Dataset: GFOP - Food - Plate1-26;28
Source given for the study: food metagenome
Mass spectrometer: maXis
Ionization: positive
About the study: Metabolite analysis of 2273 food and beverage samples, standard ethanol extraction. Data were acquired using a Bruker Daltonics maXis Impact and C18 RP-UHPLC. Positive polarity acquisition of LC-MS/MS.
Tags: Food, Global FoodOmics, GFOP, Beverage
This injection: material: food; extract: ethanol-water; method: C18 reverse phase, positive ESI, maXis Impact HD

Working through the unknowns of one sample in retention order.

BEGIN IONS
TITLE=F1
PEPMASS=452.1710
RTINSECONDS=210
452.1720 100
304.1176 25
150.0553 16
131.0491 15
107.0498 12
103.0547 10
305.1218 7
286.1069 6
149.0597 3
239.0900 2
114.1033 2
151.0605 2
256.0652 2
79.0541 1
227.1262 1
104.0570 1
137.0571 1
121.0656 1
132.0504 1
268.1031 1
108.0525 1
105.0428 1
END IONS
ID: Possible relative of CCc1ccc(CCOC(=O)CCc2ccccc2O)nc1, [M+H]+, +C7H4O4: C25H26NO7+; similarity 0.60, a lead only. Small ions: 107.0498 C7H7O+, 103.0547 C8H7+, 79.0541 C6H7+.

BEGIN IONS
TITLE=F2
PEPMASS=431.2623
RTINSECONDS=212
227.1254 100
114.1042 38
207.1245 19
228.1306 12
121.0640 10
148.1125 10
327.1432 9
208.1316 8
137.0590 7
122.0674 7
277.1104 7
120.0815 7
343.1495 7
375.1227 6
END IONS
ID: Small ions: 148.1125 C10H14N+, 120.0815 C8H10N+.

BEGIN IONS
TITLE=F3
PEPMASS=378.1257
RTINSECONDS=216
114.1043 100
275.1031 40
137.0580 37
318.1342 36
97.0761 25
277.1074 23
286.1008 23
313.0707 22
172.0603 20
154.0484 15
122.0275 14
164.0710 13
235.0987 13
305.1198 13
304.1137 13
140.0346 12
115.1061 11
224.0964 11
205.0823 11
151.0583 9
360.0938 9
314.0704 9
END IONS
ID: Small ions: 140.0346 C6H6NO3+, 97.0761 C5H9N2+.

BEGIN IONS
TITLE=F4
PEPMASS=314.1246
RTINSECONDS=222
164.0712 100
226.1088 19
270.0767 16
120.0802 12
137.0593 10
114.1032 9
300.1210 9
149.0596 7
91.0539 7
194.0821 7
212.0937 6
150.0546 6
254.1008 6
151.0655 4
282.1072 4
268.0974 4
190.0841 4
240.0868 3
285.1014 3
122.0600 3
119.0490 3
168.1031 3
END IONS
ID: Tentative formulas, best first: C14H20NO7+ 0.17. Small ions: 91.0539 C7H7+.

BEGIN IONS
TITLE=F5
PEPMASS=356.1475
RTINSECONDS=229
137.0600 100 C8H9O2+
114.1025 48
119.0484 19 C8H7O+
91.0546 14 C7H7+
97.0759 9
138.0600 8
258.1071 6
137.0344 4
146.0959 4 C10H12N+
121.0646 4 C8H9O+
178.0889 4
188.0722 4
152.0628 3
232.1331 3
146.0605 3
134.0962 3
163.0385 2
110.0717 2
115.1068 2
249.1088 2
164.0689 2
220.1051 2
END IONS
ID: Likely formula C18H23NO5 ([M+Na]+, ion C18H23NNaO5+). This ion alone may not settle the call.

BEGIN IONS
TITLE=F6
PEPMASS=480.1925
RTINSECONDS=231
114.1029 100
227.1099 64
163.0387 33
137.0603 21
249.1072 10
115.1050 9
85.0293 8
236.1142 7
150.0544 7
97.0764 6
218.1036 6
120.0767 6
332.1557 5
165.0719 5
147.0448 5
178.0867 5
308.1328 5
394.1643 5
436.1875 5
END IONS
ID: Small ions: 137.0603 C8H9O2+, 114.1029 C5H12N3+, 97.0764 C5H9N2+.

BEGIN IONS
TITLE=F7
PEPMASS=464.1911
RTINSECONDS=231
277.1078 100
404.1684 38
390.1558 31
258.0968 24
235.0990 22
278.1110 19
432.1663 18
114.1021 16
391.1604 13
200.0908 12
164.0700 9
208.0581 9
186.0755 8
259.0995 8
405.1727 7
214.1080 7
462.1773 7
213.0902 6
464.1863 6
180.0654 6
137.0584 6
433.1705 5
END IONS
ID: Neutral losses: CH4O to 432.1663. Small ions: 114.1021 C5H12N3+.

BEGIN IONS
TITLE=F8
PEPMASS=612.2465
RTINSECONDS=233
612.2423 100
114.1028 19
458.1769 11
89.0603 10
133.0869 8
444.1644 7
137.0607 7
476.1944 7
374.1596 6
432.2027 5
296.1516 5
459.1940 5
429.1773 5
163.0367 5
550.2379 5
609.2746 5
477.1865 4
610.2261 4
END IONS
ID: Small ions: 114.1028 C5H12N3+, 89.0603 C4H9O2+. Often a marker: 89.0603 (polyethylene glycol unit); isomers are possible.

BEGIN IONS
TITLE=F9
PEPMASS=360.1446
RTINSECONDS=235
360.1452 100 C19H22NO6+ (precursor)
179.0941 53 C10H13NO2+•
164.0709 34 C9H10NO2+
178.0866 27 C10H12NO2+
137.0595 24 C8H9O2+
192.1020 23 C11H14NO2+
121.0888 20 C8H11N+•
180.1017 15 C10H14NO2+
165.0779 12 C9H11NO2+•
114.1028 11
151.0626 6 C8H9NO2+•
311.1293 6
341.1511 5
121.0692 5
123.0445 5 C7H7O2+
146.0602 5 C9H8NO+
136.0779 5
241.1113 5
328.1000 4
135.1038 4
148.1100 4
238.1084 4 C12H16NO4+
END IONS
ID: Ion formula probably C19H22NO6+.

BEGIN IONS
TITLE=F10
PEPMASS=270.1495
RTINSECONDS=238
122.0961 100 C8H12N+
270.1485 71 C17H20NO2+ (precursor)
103.0552 46 C8H7+
107.0500 26 C7H7O+
131.0483 17
107.0744 16
123.1023 13
79.0569 12
105.0705 9 C8H9+
105.0422 6
121.0656 6 C8H9O+
179.0950 5
END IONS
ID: Likely formula C17H19NO2 ([M+H]+, ion C17H20NO2+). This scan alone may not settle the call.

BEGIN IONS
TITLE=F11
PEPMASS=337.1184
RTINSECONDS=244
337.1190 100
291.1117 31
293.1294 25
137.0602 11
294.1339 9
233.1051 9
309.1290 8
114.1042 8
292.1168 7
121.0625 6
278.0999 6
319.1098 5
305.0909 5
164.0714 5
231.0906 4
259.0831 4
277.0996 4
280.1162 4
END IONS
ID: Neutral losses: CO2 to 293.1294. Small ions: 137.0602 C8H9O2+.

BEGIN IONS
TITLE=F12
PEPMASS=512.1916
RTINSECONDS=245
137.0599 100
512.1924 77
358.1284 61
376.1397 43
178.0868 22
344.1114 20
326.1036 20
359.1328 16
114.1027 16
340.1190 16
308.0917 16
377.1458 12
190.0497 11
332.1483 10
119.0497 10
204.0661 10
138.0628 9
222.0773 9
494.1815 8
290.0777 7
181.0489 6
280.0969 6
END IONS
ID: Small ions: 114.1027 C5H12N3+.

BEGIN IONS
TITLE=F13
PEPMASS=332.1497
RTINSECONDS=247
150.0545 100 C8H8NO2+
178.0853 70
332.1495 29 C18H22NO5+ (precursor)
286.1072 25 C16H16NO4+ loss of C2H6O
256.0586 19
304.1179 14 C16H18NO5+ loss of C2H4
134.0599 14 C8H8NO+
149.0613 12
151.0594 12
114.1043 12
137.0602 11 C8H9O2+
179.0917 10 C7H15O5+
106.0648 9 C7H8N+
268.0931 8
284.0953 6
245.1205 5
164.0731 5
314.1372 5
257.0638 5
END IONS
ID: Ion formula probably C18H22NO5+.

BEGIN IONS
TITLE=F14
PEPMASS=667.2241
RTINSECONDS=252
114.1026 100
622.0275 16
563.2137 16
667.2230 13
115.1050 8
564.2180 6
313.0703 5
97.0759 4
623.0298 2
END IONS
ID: Ion formula C31H39O16+; adduct and structure open. This ion alone may not settle the call.

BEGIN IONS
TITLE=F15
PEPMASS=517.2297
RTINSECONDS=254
114.1031 100 C5H12N3+
137.0586 25 C6H7N3O+•
97.0757 11 C5H9N2+
121.0636 7
72.0820 7
166.0939 5
164.0694 4
363.1635 4
304.1172 4
147.0464 4
468.2150 4
408.1913 4
138.0617 4
514.1906 4
140.0871 3
285.1482 3
END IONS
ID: Ion formula probably C25H33N4O8+.

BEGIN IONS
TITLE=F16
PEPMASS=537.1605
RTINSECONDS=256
147.0439 100 C9H7O2+
450.1170 18 C21H22O11+•
151.0400 16 C8H7O3+
309.0992 13
114.1018 9
148.0487 9
537.1611 8 C25H29O13+ (precursor)
137.0596 7 C8H9O2+
291.0858 7 C15H15O6+
211.0606 6 C10H11O5+
165.0550 5 C9H9O3+
451.1235 4 C21H23O11+ loss of C4H6O2
193.0480 3
310.1022 2
152.0403 2
119.0481 2
END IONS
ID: Likely formula C25H28O13 ([M+H]+, ion C25H29O13+).
Possible structures for C25H28O13 [M+H]+ (probability): C=CC1C(OC2OC(COC(=O)C=Cc3ccc(O)cc3)C(O)C(O)C2O)OC=C(C(=O)O)C1CC(=O)O 6%; CC1OC(=O)CC2C(C(=O)O)=COC(OC3OC(COC(=O)C=Cc4ccc(O)cc4)C(O)C(O)C3O)C12 5%; other 89%

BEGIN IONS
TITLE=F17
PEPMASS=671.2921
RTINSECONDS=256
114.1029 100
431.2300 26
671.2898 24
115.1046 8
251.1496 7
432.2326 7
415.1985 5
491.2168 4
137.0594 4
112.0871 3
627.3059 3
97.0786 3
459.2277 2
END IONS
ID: Ion formula probably C32H47O15+. This scan alone may not settle the call.

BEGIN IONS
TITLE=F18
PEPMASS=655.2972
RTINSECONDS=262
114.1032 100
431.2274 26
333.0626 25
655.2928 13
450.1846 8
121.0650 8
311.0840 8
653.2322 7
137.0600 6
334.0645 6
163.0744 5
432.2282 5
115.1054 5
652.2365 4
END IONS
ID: Small ions: 137.0600 C8H9O2+, 121.0650 C8H9O+.

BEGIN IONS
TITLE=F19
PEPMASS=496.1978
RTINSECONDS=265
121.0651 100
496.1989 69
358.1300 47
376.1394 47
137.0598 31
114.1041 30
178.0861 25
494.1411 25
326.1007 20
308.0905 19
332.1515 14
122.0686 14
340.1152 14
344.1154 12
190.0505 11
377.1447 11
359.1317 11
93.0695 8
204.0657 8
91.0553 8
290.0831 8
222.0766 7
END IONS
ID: Small ions: 121.0651 C8H9O+, 93.0695 C7H9+.

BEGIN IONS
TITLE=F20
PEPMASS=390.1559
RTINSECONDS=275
330.1332 100 C18H20NO5+ loss of C2H4O2
270.1121 55 C16H16NO3+
316.1190 43 C17H18NO5+ loss of C3H6O2
331.1368 26
271.1131 26
302.1388 21 C17H20NO4+ loss of C3H4O3
256.0975 13 C15H14NO3+
317.1207 13
137.0611 10
256.1332 9 C16H18NO2+
298.1060 9
176.0704 8 C10H10NO2+
164.0690 8
243.1221 8 C12H19O5+
330.0882 8
190.0824 7
210.0770 7 C10H12NO4+
286.1418 7
105.0701 7 C8H9+
121.0638 7
150.0533 6
244.1266 5
END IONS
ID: Likely formula C20H23NO7 ([M+H]+, ion C20H24NO7+).

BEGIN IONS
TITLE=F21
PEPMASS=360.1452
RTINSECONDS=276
164.0714 100 C9H10NO2+
300.1246 24 C17H18NO4+ loss of C2H4O2
270.0750 12
165.0743 11
137.0582 10
120.0803 8 C8H10N+
271.0817 5
360.1488 5 C19H22NO6+ (precursor)
268.0987 4
285.1006 4
330.1303 4
358.1615 3
150.0547 3
301.1268 3
132.0429 3
286.1035 3
187.0746 3
149.0563 3
318.1381 2
166.0776 2
END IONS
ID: Ion formula probably C19H22NO6+. This scan alone may not settle the call.

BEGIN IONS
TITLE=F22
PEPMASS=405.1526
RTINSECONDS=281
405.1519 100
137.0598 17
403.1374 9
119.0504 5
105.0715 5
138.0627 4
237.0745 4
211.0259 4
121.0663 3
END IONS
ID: Ion formula probably C19H26NaO8+.
